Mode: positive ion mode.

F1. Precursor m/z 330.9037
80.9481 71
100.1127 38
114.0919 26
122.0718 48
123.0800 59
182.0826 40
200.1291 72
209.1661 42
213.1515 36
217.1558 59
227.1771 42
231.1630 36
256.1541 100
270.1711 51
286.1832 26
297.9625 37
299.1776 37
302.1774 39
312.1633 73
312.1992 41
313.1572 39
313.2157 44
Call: Small ions: 122.0718 C6H8N3+. No confident formula. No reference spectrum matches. Elutes at 0.8 min.

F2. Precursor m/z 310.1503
57.0329 3
74.0599 14 C3H8NO+
98.0599 5 C5H8NO+
103.0389 26 C4H7O3+
116.0702 3
130.0338 2
130.0863 18 C6H12NO2+
136.0753 3
144.0655 20 C6H10NO3+
148.0969 35 C6H14NO3+
158.0813 100 C7H12NO3+
164.0926 3
218.1021 29 C9H16NO5+
246.1133 2
250.1064 3
250.1441 4
253.0564 2
264.1234 5
278.1239 3
292.0805 4
292.1199 5
292.1591 4
Call: Likely formula C12H23NO8 ([M+H]+, ion C12H24NO8+). Elutes at 1.1 min.
Chance of each structure for C12H23NO8 [M+H]+: COC1OC(CC2(CO)NCC(O)C2O)C(O)C(O)C1O: 7% | COC1OC(CN2CC(O)C(O)C2CO)C(O)C(O)C1O: 5% | something else: 88%

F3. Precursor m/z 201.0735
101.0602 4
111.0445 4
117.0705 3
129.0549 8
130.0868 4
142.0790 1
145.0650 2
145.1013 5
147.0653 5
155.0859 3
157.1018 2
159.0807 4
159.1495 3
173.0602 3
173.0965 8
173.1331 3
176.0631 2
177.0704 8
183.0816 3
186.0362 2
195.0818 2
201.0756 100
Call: Small ions: 155.0859 C12H11+, 147.0653 C6H11O4+, 129.0549 C6H9O3+, 117.0705 C9H9+, 101.0602 C5H9O2+. No confident formula. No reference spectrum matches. Elutes at 1.1 min.

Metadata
Source given for the study: environmental samples
Acquired on: Q Exactive
Preparation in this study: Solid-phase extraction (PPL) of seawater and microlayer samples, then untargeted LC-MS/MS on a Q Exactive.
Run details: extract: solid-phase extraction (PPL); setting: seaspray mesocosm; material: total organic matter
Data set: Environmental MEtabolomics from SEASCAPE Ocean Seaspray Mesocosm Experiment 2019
